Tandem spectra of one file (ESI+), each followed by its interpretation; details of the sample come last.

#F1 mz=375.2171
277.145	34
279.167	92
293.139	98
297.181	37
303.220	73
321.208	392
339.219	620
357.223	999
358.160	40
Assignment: The ion is C22H31O5+. This scan alone may not settle the call. RT = 3.0 min

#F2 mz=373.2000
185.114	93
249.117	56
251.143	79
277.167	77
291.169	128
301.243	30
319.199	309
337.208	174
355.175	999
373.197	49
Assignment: The ion is C22H29O5+. This scan alone may not settle the call. Some main peaks are unassigned, so the spectrum may be mixed. RT = 3.1 min

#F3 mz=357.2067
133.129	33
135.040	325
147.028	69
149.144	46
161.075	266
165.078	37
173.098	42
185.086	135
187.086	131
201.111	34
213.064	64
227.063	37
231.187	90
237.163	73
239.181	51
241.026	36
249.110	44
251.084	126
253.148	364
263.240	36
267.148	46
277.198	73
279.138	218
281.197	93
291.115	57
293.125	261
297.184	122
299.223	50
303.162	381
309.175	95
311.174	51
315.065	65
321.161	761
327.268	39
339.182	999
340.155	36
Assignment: The ion is C22H29O4+. This scan alone may not settle the call. Some main peaks are unassigned, so the spectrum may be mixed. RT = 3.2 min

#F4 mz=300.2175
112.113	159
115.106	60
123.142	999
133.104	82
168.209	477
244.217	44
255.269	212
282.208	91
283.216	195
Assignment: The ion is C16H30NO4+. This scan alone may not settle the call. RT = 3.2 min

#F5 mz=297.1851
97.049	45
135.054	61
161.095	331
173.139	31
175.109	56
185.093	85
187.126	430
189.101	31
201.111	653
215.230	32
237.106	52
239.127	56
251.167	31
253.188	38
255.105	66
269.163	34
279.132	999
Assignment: The ion is C20H25O2+. This scan alone may not settle the call. Some main peaks are unassigned, so the spectrum may be mixed. RT = 3.4 min

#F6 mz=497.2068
97.005	179	CH6O3P+
101.060	32
149.037	60	C5H10O3P+
167.047	76	C5H12O4P+
189.032	202	C7H10O4P+
197.058	517	C6H14O5P+
241.063	131	C11H14O4P+
245.094	999	C11H18O4P+
301.157	372	C15H26O4P+
391.108	65
401.210	547	C20H34O6P+
409.118	38
419.220	150
447.171	124	C20H33O7P2+
Assignment: Tentative composition C21H39O9P2+. RT = 3.7 min

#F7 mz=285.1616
113.062	50
115.915	44
119.086	73	C9H11+
119.930	41
122.973	42
147.116	49
158.933	47
161.096	89
173.037	999	C7H10O3P+
197.132	60	C15H17+
199.150	60
201.129	78
201.165	57	C15H21+
207.876	46
211.149	74
212.029	53
213.165	65
215.143	88
215.179	48
225.128	46
225.163	128
227.180	86
229.099	900	C11H18O3P+
229.160	220
241.198	105
243.175	170
243.210	50
247.754	41
248.017	50
257.190	67
257.228	274
267.211	396
268.126	64
Assignment: Ion C15H26O3P+, likely [M+H]+ of C15H25O3P; structure open. This scan alone may not settle the call. RT = 6.0 min.
Ranked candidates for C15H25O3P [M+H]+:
1-dibutoxyphosphoryl-4-methylbenzene, CCCCOP(=O)(OCCCC)c1ccc(C)cc1 (0.06)
COc1cc(P(=O)(O)C(C)(C)C)ccc1C(C)(C)C (in silico) (0.04)
other (0.90)

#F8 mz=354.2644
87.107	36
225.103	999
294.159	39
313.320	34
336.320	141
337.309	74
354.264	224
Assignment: Tentative composition C20H36NO4+. This scan alone may not settle the call. Some main peaks are unassigned, so the spectrum may be mixed. RT = 7.2 min

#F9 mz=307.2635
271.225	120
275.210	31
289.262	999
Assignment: Tentative composition C20H35O2+. This scan alone may not settle the call. Some main peaks are unassigned, so the spectrum may be mixed. RT = 7.7 min

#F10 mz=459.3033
291.115	302	C16H20O3P+
347.178	999	C20H28O3P+
403.239	114
Assignment: Ion C28H44O3P+, likely [M+H]+ of C28H43O3P; structure open. RT = 12.9 min.
Ranked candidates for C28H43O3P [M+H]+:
bis(2,4-ditert-butylphenyl) hydrogen phosphite, CC(C)(C)c1ccc(OP(O)Oc2ccc(C(C)(C)C)cc2C(C)(C)C)c(C(C)(C)C)c1 (0.47)
bis(3,4-ditert-butylphenyl) hydrogen phosphite, CC(C)(C)c1ccc(OP(O)Oc2ccc(C(C)(C)C)c(C(C)(C)C)c2)cc1C(C)(C)C (0.04)
bis(2,6-ditert-butylphenyl) hydrogen phosphite, CC(C)(C)c1cccc(C(C)(C)C)c1OP(O)Oc1c(C(C)(C)C)cccc1C(C)(C)C (0.04)
other (0.45)

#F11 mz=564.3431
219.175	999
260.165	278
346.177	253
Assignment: Ranked ion formulas (unconfirmed): C33H46N3O5+, score 0.44. RT = 13.7 min

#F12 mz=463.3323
239.082	93	C14H11N2O2+
251.082	261	C15H11N2O2+
350.200	660	C22H26N2O2+•
351.207	732	C22H27N2O2+
363.208	115	C23H27N2O2+
364.211	36
445.322	28
463.333	999	C30H43N2O2+ (precursor)
Assignment: [M+H]+ of C30H42N2O2; a weak lead is 1,4-bis(octylamino)anthracene-9,10-dione, CCCCCCCCNc1ccc(NCCCCCCCC)c2c1C(=O)c1ccccc1C2=O or something close to it. RT = 17.9 min.
Ranked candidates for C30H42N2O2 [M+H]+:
1,4-bis(octylamino)anthracene-9,10-dione, CCCCCCCCNc1ccc(NCCCCCCCC)c2c1C(=O)c1ccccc1C2=O (0.26)
1,4-bis(2-ethylhexylamino)anthracene-9,10-dione, CCCCC(CC)CNc1ccc(NCC(CC)CCCC)c2c1C(=O)c1ccccc1C2=O (0.26)
other (0.48)

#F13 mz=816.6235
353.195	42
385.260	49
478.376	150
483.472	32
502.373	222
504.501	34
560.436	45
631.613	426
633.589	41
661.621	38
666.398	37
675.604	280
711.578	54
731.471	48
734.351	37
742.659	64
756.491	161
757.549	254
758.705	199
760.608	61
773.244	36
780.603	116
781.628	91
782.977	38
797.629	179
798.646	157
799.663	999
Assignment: Neutral losses: 2 H2O to 780.603, C3H9N to 757.549, C2H8NO4P to 675.604. RT = 18.9 min

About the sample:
Instrument: LTQ Velos ETD
Preparation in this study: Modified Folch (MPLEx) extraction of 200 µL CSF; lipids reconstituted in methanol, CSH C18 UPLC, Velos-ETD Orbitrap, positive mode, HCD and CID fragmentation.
Sample metadata: run type: pooled QC; method: lipidomics LC-MS/MS positive mode
Dataset: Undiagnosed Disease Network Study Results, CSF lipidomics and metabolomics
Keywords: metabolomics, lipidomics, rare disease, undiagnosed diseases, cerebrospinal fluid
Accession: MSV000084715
